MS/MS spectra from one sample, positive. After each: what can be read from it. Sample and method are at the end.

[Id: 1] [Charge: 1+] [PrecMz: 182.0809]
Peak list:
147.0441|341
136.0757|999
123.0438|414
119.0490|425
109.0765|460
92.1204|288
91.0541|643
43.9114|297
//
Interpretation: [M+H]+ of C9H11NO3, probably Tyrosine, NC(Cc1ccc(O)cc1)C(=O)O. Likely class: Carboxylic acids and derivatives. Confidence 0.89. Retention time: 1111 s. Collision energy 50.
Assigned peaks: 147.0441 = C9H7O2+ (loss of H2O + NH3) | 136.0757 = C8H10NO+ tyrosine immonium | 123.0438 = C7H7O2+ (loss of C2H5NO) | 119.0490 = C8H7O+ (loss of CH5NO2) | 91.0541 = C7H7+ benzyl/tropylium
Structure candidates for C9H11NO3 [M+H]+, most likely first: Tyrosine, NC(Cc1ccc(O)cc1)C(=O)O, p=0.89 | something else, p=0.11

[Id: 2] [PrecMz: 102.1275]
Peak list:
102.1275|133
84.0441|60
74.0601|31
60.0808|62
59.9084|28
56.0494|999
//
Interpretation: Composition C6H16N+; not identified further. The spectrum may be mixed. Retention time: 1111 s. Collision energy 50.

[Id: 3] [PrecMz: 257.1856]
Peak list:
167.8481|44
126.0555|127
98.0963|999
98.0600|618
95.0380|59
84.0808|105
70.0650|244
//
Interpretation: Best ion formula, uncertain: C13H25N2O3+. Confidence 0.83. The spectrum may be mixed. Retention time: 1111 s. Collision energy 50.
Assigned peaks: 126.0555 = C6H8NO2+ (loss of C7H17NO) | 98.0963 = C6H12N+ (loss of C7H13NO3) | 98.0600 = C5H8NO+ (loss of C8H17NO2) | 84.0808 = C5H10N+ (loss of C8H15NO3) | 70.0650 = C4H8N+ (loss of C9H17NO3)

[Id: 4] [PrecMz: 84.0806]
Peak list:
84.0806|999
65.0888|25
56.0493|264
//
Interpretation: Composition C5H10N+; not identified further. A better scan would help confirm this. Confidence 0.98. Retention time: 1111 s. Collision energy 50.
Assigned peaks: 84.0806 = precursor | 56.0493 = C3H6N+ (loss of C2H4)

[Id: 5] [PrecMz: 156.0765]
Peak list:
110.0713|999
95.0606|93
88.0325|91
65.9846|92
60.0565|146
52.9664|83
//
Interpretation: Tentatively histidine, NC(Cc1c[nH]cn1)C(=O)O (C6H9N3O2, [M+H]+). Likely class: Carboxylic acids and derivatives. Confidence 0.52. Retention time: 1111 s. Collision energy 50.
Assigned peaks: 110.0713 = C5H8N3+ (loss of CH2O2) | 95.0606 = C5H7N2+ (loss of CH3NO2)
Structure candidates for C6H9N3O2 [M+H]+, most likely first: histidine, NC(Cc1c[nH]cn1)C(=O)O, p=0.52 | 2-amino-1,3-diazabicyclo[3.2.0]hept-2-ene-7-carboxylic acid, NC1=NCC2CC(C(=O)O)N12, p=0.04 | something else, p=0.44

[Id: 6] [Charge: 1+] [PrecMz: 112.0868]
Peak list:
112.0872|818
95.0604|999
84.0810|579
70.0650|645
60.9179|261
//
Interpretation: Ion C5H10N3+, likely [M+H]+ of C5H9N3; structure open. Confidence 0.84. Retention time: 1112 s. Collision energy 50.
Assigned peaks: 112.0872 = precursor | 95.0604 = C5H7N2+ (loss of NH3) | 70.0650 = C4H8N+ (loss of CH2N2)
Structure candidates for C5H9N3 [M+H]+, most likely first: Betazole, NCCc1ccn[nH]1, p=0.14 | something else, p=0.86

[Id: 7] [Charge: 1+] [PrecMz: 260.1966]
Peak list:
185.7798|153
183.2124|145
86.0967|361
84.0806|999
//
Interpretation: [M+H]+ of C12H25N3O3; probably H-Lys-Leu-OH, CC(C)CC(NC(=O)C(N)CCCCN)C(=O)O or a near isomer. Likely class: Carboxylic acids and derivatives. Confidence 0.79. Retention time: 1112 s. Collision energy 50.
Assigned peaks: 86.0967 = C5H12N+ (loss of C7H14N2O3) | 84.0806 = C5H10N+ (loss of C7H16N2O3)
Structure candidates for C12H25N3O3 [M+H]+, most likely first: H-Lys-Leu-OH, CC(C)CC(NC(=O)C(N)CCCCN)C(=O)O, p=0.16 | something else, p=0.84

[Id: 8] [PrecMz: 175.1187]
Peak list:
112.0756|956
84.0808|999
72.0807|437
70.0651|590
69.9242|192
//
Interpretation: Ion C6H15N4O2+, likely [M+H]+ of C6H14N4O2; structure open. Confidence 0.73. The spectrum may be mixed. Retention time: 1112 s. Collision energy 50.
Assigned peaks: 84.0808 = C5H10N+ (loss of CH5N3O2) | 72.0807 = C4H10N+ (loss of C2H5N3O2) | 70.0651 = C4H8N+ (loss of C2H7N3O2)
Structure candidates for C6H14N4O2 [M+H]+, most likely first: Arginine, NC(N)=NCCCC(N)C(=O)O, p=0.08 | 2-amino-6-(aminodiazenyl)hexanoic acid, NN=NCCCCC(N)C(=O)O, p=0.05 | 6-amino-2-(aminodiazenyl)hexanoic acid, NCCCCC(N=NN)C(=O)O, p=0.04 | something else, p=0.83

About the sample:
Organism: Escherichia coli
MS platform: Thermo Orbitrap Exploris 240
This injection: strain: clinical isolate; dose: 4x MIC; time: 4 h; material: culture supernatant
Study: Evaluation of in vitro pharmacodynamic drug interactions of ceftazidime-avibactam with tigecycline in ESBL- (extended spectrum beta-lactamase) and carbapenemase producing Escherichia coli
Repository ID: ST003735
